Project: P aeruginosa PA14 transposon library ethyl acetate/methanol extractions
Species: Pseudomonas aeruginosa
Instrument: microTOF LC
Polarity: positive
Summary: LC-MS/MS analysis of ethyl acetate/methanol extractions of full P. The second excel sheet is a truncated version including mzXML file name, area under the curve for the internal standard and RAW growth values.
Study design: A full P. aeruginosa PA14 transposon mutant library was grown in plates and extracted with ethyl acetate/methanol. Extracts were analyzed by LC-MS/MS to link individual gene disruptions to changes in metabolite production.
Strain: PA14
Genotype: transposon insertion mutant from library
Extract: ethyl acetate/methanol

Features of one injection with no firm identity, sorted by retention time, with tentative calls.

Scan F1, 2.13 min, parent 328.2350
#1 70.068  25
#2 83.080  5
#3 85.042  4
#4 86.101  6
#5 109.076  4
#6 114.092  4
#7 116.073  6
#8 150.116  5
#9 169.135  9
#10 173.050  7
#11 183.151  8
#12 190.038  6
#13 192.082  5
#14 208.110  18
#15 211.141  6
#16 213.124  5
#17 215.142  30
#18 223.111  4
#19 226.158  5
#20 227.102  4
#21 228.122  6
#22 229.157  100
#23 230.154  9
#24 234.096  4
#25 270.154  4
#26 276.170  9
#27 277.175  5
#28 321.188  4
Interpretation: Best ion formula, uncertain: C14H34NO7+. The call may need more than this one scan. Much of the strong signal is not assigned to this ion.

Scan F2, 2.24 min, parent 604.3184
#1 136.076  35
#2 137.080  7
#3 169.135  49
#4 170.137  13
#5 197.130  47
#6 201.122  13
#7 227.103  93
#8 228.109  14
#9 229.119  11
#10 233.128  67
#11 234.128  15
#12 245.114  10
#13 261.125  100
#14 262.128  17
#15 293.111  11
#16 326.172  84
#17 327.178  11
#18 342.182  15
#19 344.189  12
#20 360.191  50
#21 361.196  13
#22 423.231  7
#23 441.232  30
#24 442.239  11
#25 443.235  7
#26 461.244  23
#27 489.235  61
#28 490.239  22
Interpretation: Tentatively CC(C)C(N)C(=O)N1CCCC1C(=O)NC(Cc1ccc(O)cc1)C(=O)N1CCCC1C(=O)NC(CCC(N)=O)C(=O)O or a related isomer (C29H42N6O8, [M+H]+). Class: Polypeptides. What was isolated is the M+1 isotope of that ion.

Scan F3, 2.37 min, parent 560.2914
#1 70.067  3
#2 120.082  7 C8H10N+
#3 141.102  13 C7H13N2O+
#4 142.106  2
#5 169.098  29 C8H13N2O2+
#6 170.101  3
#7 185.167  2
#8 217.129  8 C8H17N4O3+
#9 218.134  2
#10 229.156  2
#11 230.161  2
#12 245.115  100
#13 246.122  8
#14 247.120  1
#15 247.798  1
#16 263.144  2
#17 279.154  1
#18 288.167  2
#19 293.083  2
#20 298.155  4 C17H20N3O2+
#21 299.158  3
#22 316.163  7
#23 385.240  2
#24 392.184  9
#25 393.183  2
#26 413.224  2
#27 489.234  2
#28 490.220  2
Interpretation: Likely formula C24H41N5O10 ([M+H]+, ion C24H42N5O10+). Class: Polypeptides. This scan alone may not settle the call.
Ranked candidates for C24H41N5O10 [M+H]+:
  CCC(C)C(NC(=O)C(CCC(=O)O)NC(=O)C(N)C(C)O)C(=O)N1CCCC1C(=O)NC(C(=O)O)C(C)O (in silico): 0.10
  CC(C)CC(NC(=O)C(CCC(=O)O)NC(=O)C(N)C(C)O)C(=O)N1CCCC1C(=O)NC(C(=O)O)C(C)O (in silico): 0.06
  something else: 0.84

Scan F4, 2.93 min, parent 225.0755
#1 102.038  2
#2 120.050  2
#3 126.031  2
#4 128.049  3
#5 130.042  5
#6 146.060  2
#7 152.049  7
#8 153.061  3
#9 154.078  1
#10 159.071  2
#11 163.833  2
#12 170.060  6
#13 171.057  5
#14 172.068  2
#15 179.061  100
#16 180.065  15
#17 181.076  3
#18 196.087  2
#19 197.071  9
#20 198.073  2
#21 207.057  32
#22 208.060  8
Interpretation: Best ion formula, uncertain: C12H9N4O+.

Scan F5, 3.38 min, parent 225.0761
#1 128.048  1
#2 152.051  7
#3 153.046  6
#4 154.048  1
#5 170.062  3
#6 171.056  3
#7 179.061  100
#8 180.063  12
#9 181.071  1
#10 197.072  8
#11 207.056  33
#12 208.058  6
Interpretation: Best ion formula, uncertain: C12H9N4O+.

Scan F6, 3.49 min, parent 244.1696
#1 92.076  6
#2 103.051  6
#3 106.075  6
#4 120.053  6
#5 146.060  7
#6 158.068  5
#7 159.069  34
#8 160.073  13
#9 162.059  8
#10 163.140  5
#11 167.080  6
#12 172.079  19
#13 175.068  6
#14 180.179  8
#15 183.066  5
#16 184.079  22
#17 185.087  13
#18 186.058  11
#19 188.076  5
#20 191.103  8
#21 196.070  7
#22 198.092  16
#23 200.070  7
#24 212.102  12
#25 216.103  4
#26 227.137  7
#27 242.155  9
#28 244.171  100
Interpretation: Composition C16H22NO+; not identified further.

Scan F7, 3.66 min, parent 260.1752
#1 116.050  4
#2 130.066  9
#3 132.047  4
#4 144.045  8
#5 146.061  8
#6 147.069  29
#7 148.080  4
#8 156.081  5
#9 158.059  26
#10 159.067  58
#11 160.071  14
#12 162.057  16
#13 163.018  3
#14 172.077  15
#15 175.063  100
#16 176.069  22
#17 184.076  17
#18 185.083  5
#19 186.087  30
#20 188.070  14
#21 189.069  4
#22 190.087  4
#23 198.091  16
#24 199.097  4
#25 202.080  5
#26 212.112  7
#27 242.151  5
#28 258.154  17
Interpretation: Probably not a sample metabolite as such: calcium adduct ion, CaC15H26N+.

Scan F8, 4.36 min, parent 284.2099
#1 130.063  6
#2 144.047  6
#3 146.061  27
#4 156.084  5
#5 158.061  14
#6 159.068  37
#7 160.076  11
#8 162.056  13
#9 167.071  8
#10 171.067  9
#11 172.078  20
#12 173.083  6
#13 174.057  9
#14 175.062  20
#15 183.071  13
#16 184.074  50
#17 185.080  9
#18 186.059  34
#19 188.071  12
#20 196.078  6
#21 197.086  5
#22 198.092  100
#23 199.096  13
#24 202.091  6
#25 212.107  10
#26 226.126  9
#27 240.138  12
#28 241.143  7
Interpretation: Probably not a sample metabolite as such: calcium adduct ion, CaC14H32N2O+.

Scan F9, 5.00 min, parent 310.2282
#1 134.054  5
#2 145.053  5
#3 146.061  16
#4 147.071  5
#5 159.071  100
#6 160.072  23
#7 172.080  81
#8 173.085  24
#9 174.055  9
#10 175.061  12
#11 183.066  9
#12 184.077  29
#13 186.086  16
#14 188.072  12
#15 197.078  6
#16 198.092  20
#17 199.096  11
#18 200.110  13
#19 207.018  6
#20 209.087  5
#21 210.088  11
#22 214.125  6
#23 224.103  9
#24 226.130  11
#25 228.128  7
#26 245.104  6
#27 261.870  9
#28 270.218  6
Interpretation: Probably not a sample metabolite as such: calcium adduct ion, CaC16H34N2O+.

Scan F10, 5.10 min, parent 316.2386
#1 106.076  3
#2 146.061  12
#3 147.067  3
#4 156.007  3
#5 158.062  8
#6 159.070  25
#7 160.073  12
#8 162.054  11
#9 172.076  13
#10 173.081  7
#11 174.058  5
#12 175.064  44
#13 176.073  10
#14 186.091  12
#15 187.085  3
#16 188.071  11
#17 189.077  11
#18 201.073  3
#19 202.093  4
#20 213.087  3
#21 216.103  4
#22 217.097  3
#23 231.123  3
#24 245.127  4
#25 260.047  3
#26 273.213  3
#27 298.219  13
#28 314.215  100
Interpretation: Probably not a sample metabolite as such: calcium adduct ion, CaC15H36N2O2+. This scan alone may not settle the call.

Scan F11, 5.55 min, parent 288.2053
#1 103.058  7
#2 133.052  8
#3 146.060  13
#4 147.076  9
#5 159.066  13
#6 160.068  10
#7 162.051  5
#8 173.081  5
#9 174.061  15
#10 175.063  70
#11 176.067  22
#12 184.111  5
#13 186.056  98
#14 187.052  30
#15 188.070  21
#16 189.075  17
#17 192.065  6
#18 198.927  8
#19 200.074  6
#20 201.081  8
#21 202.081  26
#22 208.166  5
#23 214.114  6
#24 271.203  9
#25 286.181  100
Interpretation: Probably not a sample metabolite as such: calcium adduct ion, CaC17H30N+.

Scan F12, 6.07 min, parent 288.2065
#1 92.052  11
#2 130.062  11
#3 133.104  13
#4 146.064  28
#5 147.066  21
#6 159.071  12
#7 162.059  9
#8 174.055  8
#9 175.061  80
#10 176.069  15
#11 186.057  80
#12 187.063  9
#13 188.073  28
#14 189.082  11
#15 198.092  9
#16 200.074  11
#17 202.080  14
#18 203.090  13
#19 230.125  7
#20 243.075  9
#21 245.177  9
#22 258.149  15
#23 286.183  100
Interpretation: Probably not a sample metabolite as such: calcium adduct ion, CaC17H30N+.

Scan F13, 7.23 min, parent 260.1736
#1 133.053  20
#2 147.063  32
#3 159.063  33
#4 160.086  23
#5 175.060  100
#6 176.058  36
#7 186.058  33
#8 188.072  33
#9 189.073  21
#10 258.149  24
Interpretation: Probably not a sample metabolite as such: calcium adduct ion, CaC15H26N+. This scan alone may not settle the call.

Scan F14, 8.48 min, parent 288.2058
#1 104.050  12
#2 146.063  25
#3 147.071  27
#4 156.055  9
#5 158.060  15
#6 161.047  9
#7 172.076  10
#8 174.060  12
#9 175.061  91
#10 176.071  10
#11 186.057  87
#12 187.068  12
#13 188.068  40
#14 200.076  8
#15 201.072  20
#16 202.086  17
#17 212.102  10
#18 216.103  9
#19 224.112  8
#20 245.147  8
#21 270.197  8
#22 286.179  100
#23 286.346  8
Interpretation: Probably not a sample metabolite as such: calcium adduct ion, CaC17H30N+.
